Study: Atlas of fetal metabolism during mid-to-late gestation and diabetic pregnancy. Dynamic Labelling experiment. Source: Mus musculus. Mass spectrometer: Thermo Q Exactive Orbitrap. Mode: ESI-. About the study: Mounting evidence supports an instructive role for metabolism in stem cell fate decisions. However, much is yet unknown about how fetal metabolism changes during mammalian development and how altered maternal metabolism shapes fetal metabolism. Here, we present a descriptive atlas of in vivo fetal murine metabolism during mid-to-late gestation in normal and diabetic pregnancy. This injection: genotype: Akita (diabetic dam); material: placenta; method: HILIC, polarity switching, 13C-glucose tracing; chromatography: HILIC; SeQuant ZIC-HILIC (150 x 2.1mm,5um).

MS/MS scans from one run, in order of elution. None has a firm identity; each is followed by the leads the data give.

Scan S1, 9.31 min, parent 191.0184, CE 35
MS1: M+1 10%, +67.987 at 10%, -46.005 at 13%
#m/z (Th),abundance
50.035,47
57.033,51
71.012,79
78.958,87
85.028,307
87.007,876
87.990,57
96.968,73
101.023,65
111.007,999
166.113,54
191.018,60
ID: Tentative composition C6H7O7-. A better scan would help confirm this.

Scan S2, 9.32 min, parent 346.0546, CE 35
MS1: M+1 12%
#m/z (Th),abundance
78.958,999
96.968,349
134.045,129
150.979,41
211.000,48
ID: Composition C10H13N5O7P-; not identified further. A better scan would help confirm this. Much of the strong signal is not assigned to this ion.

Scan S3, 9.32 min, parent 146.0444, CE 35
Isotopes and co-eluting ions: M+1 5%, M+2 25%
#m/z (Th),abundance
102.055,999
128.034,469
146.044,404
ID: Mass differences fit H2O to 128.034, CO2 to 102.055.

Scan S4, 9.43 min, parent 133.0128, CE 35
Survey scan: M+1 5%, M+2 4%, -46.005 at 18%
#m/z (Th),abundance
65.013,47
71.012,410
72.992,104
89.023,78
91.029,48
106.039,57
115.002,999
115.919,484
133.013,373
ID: Tentative composition C4H5O5-. Another ion of the same compound would help confirm this.

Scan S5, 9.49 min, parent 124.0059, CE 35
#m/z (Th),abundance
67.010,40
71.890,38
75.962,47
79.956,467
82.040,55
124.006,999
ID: Likely inorganic or metal-containing ion. (p = 0.65) The spectrum may be mixed.

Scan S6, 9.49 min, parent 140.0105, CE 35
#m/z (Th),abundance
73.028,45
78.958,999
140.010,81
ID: Composition C2H7NO4P-; not identified further. A better scan would help confirm this. Much of the strong signal is not assigned to this ion.

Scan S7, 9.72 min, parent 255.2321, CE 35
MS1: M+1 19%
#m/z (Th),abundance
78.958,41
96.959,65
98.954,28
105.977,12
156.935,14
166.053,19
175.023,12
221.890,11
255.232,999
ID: C16H31O2-; most likely C16H32O2 as [M-H]-. No structure assigned.

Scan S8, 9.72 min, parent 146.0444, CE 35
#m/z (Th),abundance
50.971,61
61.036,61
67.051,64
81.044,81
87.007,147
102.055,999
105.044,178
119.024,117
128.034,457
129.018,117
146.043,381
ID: Composition C5H8NO4-; not identified further. A better scan would help confirm this. The spectrum may be mixed.
